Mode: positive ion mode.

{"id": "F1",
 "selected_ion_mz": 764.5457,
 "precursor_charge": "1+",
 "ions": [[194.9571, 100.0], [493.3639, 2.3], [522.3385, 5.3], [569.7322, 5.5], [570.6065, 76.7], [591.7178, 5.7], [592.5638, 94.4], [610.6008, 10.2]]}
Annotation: Best ion formula, uncertain: C40H79NO10P+. This scan alone may not settle the call. It comes off at 975 s.

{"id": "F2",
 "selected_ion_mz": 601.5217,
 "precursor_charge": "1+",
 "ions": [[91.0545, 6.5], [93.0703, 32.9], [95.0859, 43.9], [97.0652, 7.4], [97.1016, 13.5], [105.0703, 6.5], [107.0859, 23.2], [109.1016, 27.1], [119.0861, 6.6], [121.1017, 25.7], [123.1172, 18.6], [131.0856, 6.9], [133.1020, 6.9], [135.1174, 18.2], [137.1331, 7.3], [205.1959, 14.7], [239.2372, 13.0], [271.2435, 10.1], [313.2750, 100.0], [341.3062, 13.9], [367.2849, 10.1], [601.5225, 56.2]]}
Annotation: Best ion formula, uncertain: C39H69O4+. It comes off at 1000 s.
Assigned peaks: 91.0545: C7H7+; 93.0703: C7H9+; 95.0859: C7H11+; 97.0652: C6H9O+; 97.1016: C7H13+; 105.0703: C8H9+; 107.0859: C8H11+; 109.1016: C8H13+; 119.0861: C9H11+; 121.1017: C9H13+; 123.1172: C9H15+; 131.0856: C10H11+; 133.1020: C10H13+; 135.1174: C10H15+; 137.1331: C10H17+; 205.1959: C15H25+; 239.2372: C16H31O+; 271.2435: C20H31+; 313.2750: C19H37O3+; 341.3062: C21H41O3+; 367.2849: C22H39O4+; 601.5225: precursor

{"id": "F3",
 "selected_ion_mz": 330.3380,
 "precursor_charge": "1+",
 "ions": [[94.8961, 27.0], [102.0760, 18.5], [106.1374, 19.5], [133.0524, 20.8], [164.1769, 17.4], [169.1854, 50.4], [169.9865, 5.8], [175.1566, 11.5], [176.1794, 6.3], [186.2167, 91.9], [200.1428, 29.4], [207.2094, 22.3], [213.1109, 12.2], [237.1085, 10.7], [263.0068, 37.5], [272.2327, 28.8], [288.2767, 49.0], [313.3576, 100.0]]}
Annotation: Best ion formula, uncertain: C20H44NO2+. Some main peaks are unassigned, so the spectrum may be mixed. It comes off at 979 s.

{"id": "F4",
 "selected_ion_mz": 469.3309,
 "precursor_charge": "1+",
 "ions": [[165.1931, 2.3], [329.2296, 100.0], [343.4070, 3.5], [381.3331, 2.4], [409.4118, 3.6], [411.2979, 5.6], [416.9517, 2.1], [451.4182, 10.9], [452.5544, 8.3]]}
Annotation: Best ion formula, uncertain: C28H46NaO4+. This ion alone may not settle the call. It comes off at 958 s.

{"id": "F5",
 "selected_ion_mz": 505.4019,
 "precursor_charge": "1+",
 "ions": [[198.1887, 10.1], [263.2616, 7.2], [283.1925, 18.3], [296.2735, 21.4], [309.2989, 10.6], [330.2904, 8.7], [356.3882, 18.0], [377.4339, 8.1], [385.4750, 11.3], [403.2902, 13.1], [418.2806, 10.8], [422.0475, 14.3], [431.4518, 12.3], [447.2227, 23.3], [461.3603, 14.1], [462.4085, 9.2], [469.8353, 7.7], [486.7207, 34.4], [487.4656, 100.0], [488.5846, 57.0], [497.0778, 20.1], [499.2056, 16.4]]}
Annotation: Best ion formula, uncertain: C30H53N2O4+. This scan alone may not settle the call. It comes off at 992 s.

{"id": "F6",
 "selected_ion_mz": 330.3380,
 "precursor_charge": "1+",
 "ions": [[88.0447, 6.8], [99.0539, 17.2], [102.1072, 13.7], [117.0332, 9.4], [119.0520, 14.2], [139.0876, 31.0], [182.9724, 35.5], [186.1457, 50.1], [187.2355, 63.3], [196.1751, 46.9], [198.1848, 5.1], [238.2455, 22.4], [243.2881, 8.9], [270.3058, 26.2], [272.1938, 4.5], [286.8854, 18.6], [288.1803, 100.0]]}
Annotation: Best ion formula, uncertain: C20H44NO2+. Some main peaks are unassigned, so the spectrum may be mixed. It comes off at 952 s.

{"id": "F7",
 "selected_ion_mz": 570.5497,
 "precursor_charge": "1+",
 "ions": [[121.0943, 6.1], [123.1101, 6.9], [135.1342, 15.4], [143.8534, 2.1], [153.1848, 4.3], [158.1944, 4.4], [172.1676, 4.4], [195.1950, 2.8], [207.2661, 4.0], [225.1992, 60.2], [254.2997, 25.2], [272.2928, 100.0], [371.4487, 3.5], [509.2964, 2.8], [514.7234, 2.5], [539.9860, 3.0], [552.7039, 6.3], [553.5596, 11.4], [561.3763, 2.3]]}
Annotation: Best ion formula, uncertain: C35H72NO4+. This scan alone may not settle the call. Some main peaks are unassigned, so the spectrum may be mixed. It comes off at 997 s.

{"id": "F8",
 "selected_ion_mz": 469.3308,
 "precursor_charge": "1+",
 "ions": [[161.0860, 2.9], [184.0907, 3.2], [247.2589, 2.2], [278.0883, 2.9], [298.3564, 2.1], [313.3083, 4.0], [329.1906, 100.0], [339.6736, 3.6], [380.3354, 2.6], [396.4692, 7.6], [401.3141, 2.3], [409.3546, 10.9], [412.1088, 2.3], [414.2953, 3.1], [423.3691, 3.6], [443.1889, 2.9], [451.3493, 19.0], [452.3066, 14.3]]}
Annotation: Best ion formula, uncertain: C28H46NaO4+. This scan alone may not settle the call. Some main peaks are unassigned, so the spectrum may be mixed. It comes off at 985 s.

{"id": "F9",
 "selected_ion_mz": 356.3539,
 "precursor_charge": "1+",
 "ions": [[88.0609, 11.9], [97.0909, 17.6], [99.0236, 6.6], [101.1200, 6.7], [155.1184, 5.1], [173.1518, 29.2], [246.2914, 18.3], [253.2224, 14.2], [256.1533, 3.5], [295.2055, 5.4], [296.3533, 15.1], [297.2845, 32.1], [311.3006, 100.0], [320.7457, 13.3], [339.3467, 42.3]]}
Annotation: Best ion formula, uncertain: C22H46NO2+. It comes off at 949 s.

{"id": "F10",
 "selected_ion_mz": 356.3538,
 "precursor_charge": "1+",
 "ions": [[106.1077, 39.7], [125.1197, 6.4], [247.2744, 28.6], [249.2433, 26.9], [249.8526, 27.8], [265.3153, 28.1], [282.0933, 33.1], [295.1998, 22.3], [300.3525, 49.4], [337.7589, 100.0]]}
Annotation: Best ion formula, uncertain: C22H46NO2+. Some main peaks are unassigned, so the spectrum may be mixed. It comes off at 986 s.

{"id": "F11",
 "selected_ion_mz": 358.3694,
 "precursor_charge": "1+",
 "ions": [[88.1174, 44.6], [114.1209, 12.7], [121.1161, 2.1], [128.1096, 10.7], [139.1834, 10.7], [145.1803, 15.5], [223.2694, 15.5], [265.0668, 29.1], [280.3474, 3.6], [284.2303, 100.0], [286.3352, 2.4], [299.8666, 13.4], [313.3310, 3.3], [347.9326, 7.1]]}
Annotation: Best ion formula, uncertain: C22H48NO2+. Some main peaks are unassigned, so the spectrum may be mixed. It comes off at 962 s.

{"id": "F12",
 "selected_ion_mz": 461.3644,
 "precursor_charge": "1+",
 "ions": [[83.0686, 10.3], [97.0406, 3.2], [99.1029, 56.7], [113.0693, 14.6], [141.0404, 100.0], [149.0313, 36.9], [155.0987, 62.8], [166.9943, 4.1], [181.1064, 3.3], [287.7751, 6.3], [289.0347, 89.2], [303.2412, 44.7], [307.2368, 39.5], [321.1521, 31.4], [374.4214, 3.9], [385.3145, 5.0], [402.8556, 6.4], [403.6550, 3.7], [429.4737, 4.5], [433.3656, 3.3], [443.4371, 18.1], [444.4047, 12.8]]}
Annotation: The ion is C29H49O4+. This scan alone may not settle the call. Some main peaks are unassigned, so the spectrum may be mixed. It comes off at 995 s.

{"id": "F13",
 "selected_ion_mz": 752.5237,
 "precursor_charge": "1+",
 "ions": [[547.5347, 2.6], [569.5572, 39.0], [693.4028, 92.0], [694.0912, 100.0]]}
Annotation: The ion is C40H76NNaO8P+. This scan alone may not settle the call. Some main peaks are unassigned, so the spectrum may be mixed. It comes off at 1003 s.

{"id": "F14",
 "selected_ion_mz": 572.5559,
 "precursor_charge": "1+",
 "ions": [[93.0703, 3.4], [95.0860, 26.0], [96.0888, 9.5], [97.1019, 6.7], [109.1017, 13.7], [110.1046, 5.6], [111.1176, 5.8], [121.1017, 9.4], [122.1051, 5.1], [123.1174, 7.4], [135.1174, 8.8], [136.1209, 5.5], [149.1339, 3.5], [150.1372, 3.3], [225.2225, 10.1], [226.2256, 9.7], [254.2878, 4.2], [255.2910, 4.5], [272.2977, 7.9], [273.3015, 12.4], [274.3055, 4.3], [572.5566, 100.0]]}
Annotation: Low-mass fragments fit 135.1174 C10H15+, 123.1174 C9H15+, 121.1017 C9H13+, 111.1176 C8H15+, 109.1017 C8H13+, 97.1019 C7H13+, 95.0860 C7H11+, 93.0703 C7H9+. No confident formula. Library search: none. It comes off at 973 s.

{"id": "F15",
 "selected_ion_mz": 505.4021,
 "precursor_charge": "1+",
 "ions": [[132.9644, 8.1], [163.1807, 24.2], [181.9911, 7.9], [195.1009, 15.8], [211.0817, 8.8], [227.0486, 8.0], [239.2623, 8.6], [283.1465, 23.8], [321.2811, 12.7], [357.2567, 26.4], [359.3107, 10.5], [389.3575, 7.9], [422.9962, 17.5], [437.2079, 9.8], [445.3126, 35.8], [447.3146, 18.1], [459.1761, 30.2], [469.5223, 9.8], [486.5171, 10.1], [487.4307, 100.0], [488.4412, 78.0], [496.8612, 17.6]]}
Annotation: Best ion formula, uncertain: C30H53N2O4+. This scan alone may not settle the call. Some main peaks are unassigned, so the spectrum may be mixed. It comes off at 959 s.

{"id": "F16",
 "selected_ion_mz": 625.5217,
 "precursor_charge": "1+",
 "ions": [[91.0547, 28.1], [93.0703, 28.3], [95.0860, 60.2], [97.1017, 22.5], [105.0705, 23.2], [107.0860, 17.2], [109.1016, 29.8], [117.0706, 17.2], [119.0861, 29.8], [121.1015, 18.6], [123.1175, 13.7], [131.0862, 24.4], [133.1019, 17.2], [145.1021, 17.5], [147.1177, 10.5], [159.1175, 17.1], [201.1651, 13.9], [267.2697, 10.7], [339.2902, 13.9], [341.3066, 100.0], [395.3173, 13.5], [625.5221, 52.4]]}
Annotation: Best ion formula, uncertain: C41H69O4+. It comes off at 960 s.
Assigned peaks: 91.0547: C7H7+; 93.0703: C7H9+; 95.0860: C7H11+; 97.1017: C7H13+; 105.0705: C8H9+; 107.0860: C8H11+; 109.1016: C8H13+; 117.0706: C9H9+; 119.0861: C9H11+; 121.1015: C9H13+; 123.1175: C9H15+; 131.0862: C10H11+; 133.1019: C10H13+; 145.1021: C11H13+; 147.1177: C11H15+; 159.1175: C12H15+; 201.1651: C15H21+; 267.2697: C18H35O+; 339.2902: C21H39O3+; 341.3066: C21H41O3+; 395.3173: C24H43O4+; 625.5221: precursor

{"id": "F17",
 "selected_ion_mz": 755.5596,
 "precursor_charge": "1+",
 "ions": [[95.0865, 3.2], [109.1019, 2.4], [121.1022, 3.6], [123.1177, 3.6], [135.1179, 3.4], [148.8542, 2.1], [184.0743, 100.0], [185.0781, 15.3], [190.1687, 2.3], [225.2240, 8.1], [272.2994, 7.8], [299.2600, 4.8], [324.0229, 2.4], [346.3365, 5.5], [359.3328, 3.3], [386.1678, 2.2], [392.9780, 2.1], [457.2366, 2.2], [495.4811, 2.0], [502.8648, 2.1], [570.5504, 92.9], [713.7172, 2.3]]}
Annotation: Tentative formulas, best first: C45H75N2O7+ 0.12. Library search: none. It comes off at 962 s.

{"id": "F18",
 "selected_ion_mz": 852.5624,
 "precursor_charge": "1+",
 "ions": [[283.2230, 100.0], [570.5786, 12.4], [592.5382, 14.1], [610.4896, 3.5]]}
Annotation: Best ion formula, uncertain: C43H83NO13P+. This scan alone may not settle the call. Some main peaks are unassigned, so the spectrum may be mixed. It comes off at 951 s.

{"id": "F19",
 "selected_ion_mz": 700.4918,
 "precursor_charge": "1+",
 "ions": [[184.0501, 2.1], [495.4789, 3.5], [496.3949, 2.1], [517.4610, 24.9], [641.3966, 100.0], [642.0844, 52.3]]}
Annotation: The ion is C36H72NNaO8P+. This scan alone may not settle the call. It comes off at 963 s.

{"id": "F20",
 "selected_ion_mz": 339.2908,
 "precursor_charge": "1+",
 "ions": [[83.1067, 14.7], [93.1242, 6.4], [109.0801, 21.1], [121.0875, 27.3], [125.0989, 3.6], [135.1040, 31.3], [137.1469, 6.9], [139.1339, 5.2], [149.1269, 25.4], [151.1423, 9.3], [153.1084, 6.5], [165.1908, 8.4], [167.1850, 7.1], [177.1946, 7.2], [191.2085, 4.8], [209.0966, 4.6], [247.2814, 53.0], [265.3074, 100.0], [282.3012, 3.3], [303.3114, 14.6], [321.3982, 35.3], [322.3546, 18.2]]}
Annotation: Best ion formula, uncertain: C21H39O3+. This scan alone may not settle the call. Some main peaks are unassigned, so the spectrum may be mixed. It comes off at 957 s.

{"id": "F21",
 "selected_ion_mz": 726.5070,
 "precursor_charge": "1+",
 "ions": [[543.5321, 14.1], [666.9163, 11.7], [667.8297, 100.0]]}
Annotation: Best ion formula, uncertain: C38H74NNaO8P+. This scan alone may not settle the call. Some main peaks are unassigned, so the spectrum may be mixed. It comes off at 991 s.

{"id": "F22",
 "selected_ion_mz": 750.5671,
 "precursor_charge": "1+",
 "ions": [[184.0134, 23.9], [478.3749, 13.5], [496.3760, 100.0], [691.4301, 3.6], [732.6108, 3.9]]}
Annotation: Best ion formula, uncertain: C40H81NO9P+. This scan alone may not settle the call. It comes off at 957 s.

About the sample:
Species: Homo sapiens
Instrument: LTQ Orbitrap Velos
Sample: treatment: viral protein orf8 plasmid; material: cells; strain: HEK293T; time: 48 h
Study: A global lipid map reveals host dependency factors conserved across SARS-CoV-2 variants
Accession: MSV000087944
